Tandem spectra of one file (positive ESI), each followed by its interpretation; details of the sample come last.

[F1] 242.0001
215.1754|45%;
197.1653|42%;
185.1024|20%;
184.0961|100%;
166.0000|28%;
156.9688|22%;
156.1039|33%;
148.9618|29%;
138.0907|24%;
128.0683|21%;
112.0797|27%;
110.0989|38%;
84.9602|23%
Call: Likely inorganic or metal-containing ion. This scan alone may not settle the call. (p = 0.77). Retention 0.2 min.

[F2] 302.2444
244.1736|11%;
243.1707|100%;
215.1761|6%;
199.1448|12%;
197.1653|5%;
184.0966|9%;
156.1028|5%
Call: Ion formula probably C15H32N3O3+. (p = 0.64). Retention 0.2 min.
Peaks: 243.1707 C12H23N2O3+ (C3H9N lost); 215.1761 C11H23N2O2+ (C4H9NO lost); 199.1448 C10H19N2O2+; 197.1653 C11H21N2O+; 156.1028 C8H14NO2+

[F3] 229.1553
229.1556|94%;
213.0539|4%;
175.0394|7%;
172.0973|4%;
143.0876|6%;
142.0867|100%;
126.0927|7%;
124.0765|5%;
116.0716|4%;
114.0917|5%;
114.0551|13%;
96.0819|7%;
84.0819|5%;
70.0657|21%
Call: Tentatively Tmap, CC(C(=O)N1CCCC1C(=O)[O-])[N+](C)(C)C (C11H21N2O3, [M]+). (p = 0.65). Retention 0.4 min.
Peaks: 229.1556 C11H21N2O3+ (precursor); 172.0973 C8H14NO3+ (C3H7N lost); 142.0867 C7H12NO2+ (C4H9NO lost); 126.0927 C7H12NO+; 124.0765 C7H10NO+; 116.0716 C5H10NO2+; 114.0917 C6H12NO+; 114.0551 C5H8NO2+; 96.0819 C6H10N+; 84.0819 C5H10N+; 70.0657 C4H8N+
Structure candidates, most likely first: Tmap, CC(C(=O)N1CCCC1C(=O)[O-])[N+](C)(C)C as [M]+ 0.65; C[N+](C)(C)CCC(=O)N1CCCC1C(=O)O as [M]+ (in silico) 0.03; other 0.32

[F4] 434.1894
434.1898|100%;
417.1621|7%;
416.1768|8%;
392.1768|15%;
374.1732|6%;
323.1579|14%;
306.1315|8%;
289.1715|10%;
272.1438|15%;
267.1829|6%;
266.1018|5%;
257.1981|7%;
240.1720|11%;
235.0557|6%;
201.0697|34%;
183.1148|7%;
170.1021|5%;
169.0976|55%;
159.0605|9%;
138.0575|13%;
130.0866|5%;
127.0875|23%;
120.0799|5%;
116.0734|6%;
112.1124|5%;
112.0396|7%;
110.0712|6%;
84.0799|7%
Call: Ion formula probably C17H32N5O4S2+. (p = 0.53). Retention 0.4 min.
Peaks: 434.1898 C17H32N5O4S2+ (precursor); 417.1621 C17H29N4O4S2+ (NH3 lost); 323.1579 C12H27N4O2S2+; 306.1315 C12H24N3O2S2+; 289.1715 C12H25N4O2S+; 272.1438 C12H22N3O2S+; 267.1829 C13H23N4O2+; 257.1981 C12H25N4O2+; 240.1720 C12H22N3O2+; 235.0557 C11H11N2O2S+; 169.0976 C8H13N2O2+; 130.0866 C6H12NO2+; 127.0875 C6H11N2O+; 112.1124 C7H14N+; 112.0396 C5H6NO2+; 110.0712 C5H8N3+

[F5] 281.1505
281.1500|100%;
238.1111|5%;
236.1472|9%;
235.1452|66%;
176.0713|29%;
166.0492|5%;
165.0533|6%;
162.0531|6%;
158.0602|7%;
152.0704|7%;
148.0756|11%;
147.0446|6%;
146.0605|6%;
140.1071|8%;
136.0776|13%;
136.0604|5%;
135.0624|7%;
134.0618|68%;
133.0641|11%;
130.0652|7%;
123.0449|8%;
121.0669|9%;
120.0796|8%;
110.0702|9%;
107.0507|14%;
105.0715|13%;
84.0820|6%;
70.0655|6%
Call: The ion is C14H21N2O4+. This scan alone may not settle the call. Retention 0.6 min.

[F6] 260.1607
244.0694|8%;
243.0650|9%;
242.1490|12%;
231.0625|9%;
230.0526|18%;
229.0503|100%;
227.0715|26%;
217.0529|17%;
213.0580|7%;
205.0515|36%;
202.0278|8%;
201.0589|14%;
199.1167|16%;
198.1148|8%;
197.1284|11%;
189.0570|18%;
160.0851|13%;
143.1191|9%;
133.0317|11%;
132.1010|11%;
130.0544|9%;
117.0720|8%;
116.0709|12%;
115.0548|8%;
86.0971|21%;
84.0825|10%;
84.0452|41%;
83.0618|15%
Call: Ion C11H22N3O4+, likely [M+H]+ of C11H21N3O4; structure open. Much of the strong signal is not assigned to this ion. Retention 0.6 min.

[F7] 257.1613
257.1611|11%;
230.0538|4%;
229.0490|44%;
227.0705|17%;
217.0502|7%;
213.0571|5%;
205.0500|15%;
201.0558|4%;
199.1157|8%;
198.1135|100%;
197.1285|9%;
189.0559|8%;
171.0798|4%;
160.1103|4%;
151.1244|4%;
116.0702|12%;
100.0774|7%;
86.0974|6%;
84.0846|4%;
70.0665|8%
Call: Ion C11H21N4O3+, likely [M+H]+ of C11H20N4O3; structure open. (p = 0.72). Retention 0.7 min.
Peaks: 257.1611 C11H21N4O3+ (precursor); 198.1135 C10H16NO3+ (CH5N3 lost); 197.1285 C10H17N2O2+ (CH4N2O lost); 151.1244 C9H15N2+; 116.0702 C5H10NO2+; 86.0974 C5H12N+; 70.0665 C4H8N+
Structure candidates for C11H20N4O3 [M+H]+, most likely first: NC(N)=NCCCCC(=O)N1CCCC1C(=O)O (in silico) 0.17; other 0.83

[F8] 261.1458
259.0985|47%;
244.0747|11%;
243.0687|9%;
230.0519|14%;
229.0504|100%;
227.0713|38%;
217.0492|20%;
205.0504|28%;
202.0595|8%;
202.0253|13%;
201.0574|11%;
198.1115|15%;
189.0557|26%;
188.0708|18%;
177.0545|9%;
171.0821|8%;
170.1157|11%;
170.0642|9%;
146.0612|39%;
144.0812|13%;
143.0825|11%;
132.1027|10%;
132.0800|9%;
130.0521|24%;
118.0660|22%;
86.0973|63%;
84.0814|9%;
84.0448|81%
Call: The ion is C11H21N2O5+. This scan alone may not settle the call. Much of the strong signal is not assigned to this ion. Retention 0.9 min.

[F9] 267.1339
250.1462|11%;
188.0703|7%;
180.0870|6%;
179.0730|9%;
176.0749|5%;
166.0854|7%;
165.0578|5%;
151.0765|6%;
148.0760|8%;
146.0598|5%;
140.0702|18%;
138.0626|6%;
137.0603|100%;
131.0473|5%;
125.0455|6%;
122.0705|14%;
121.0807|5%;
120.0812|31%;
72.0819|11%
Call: Ion formula probably C13H19N2O4+. This scan alone may not settle the call. (p = 0.70). Retention 0.9 min.
Peaks: 188.0703 C11H10NO2+ (C2H9NO2 lost); 151.0765 C9H11O2+; 148.0760 C9H10NO+; 146.0598 C9H8NO+; 140.0702 C7H10NO2+; 137.0603 C8H9O2+; 120.0812 C8H10N+; 72.0819 C4H10N+

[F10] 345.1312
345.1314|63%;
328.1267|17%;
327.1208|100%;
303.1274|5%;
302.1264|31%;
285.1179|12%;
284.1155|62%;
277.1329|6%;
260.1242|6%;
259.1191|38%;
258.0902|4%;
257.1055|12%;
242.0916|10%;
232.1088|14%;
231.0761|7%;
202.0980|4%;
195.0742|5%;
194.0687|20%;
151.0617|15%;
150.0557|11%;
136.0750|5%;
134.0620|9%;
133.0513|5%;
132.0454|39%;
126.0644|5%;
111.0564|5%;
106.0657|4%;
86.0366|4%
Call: Precursor loses H2O to 327.1208, HNCO to 302.1264. By mass alone: 111.0564 C5H7N2O+. Formula candidates: C15H25N2O3S2+ (83% of fragment height). Retention 1.0 min.

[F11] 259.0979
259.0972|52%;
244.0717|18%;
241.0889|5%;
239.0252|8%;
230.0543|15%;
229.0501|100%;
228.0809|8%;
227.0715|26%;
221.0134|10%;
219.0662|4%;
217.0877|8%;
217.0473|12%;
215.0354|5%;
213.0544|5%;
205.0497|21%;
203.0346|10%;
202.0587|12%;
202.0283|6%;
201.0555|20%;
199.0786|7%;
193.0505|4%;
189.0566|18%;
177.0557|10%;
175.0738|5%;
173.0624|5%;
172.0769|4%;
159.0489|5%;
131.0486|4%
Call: Ion C15H15O4+, likely [M+H]+ of C15H14O4; structure open. (p = 0.88). Retention 1.2 min.
Peaks: 259.0972 C15H15O4+ (precursor); 229.0501 C13H9O4+ (C2H6 lost); 227.0715 C14H11O3+ (CH4O lost); 219.0662 C12H11O4+ (C3H4 lost); 217.0877 C13H13O3+ (C2H2O lost); 215.0354 C12H7O4+ (C3H8 lost); 213.0544 C13H9O3+ (C2H6O lost); 205.0497 C11H9O4+ (C4H6 lost); 203.0346 C11H7O4+ (C4H8 lost); 201.0555 C12H9O3+ (C3H6O lost); 193.0505 C10H9O4+ (C5H6 lost); 189.0566 C11H9O3+ (C4H6O lost); 177.0557 C10H9O3+ (C5H6O lost); 131.0486 C9H7O+
Structure candidates for C15H14O4 [M+H]+, most likely first: Xanthoxyletin, COc1c2c(cc3oc(=O)ccc13)OC(C)(C)C=C2 0.24; 5-Methoxyseselin, COc1cc2c(c3oc(=O)ccc13)C=CC(C)(C)O2 0.07; other 0.69

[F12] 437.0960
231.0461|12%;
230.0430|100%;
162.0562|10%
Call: Ion formula probably C20H18N2NaO8+. (p = 0.87). Retention 1.6 min.
Peaks: 230.0430 C10H9NNaO4+; 162.0562 C9H8NO2+

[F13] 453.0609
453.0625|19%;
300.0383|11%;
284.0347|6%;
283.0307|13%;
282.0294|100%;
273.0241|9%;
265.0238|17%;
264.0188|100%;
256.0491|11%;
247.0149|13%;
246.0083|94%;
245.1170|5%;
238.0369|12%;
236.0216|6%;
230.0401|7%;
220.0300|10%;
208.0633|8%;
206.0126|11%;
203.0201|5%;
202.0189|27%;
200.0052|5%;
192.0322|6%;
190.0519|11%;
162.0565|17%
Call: Formula candidates: C18H17N2O10S+ (100% of fragment height). Retention 1.6 min.

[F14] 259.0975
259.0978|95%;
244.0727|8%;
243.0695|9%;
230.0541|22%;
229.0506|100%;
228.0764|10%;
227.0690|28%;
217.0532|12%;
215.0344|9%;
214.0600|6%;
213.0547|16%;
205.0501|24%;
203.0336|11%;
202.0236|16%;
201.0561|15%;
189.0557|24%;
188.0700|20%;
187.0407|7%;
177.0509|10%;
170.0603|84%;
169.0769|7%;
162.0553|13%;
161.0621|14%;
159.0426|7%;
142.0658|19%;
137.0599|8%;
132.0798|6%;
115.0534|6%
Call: Likely metal adduct ion. (p = 0.70). Retention 1.7 min.

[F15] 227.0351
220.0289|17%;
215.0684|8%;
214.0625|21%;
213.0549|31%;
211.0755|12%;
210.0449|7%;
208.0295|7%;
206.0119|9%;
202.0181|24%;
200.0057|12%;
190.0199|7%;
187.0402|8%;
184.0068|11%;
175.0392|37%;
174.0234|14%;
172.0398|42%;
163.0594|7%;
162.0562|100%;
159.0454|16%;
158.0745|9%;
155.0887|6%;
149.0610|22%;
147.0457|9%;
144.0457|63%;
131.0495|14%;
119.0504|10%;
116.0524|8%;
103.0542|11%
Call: No confident match or formula. Retention 1.7 min.

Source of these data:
Source: Mus musculus
Mass spectrometer: maXis
Study design: Fecal metabolomics of mice in a study of how CRTAM modulation affects the balance between gut microbiota and the mucosal immune system, at baseline and during enteric Salmonella infection. Fecal samples were collected from individual mice at several days around infection, alongside extraction blanks.
Health: healthy
Sex: male
Treatment: Salmonella infection
Material: feces
Time: day 15
Method: C18 reverse phase, positive ESI, Bruker maXis Impact
Extract: 50% methanol
Title: SEED - Mouse Fecal Samples
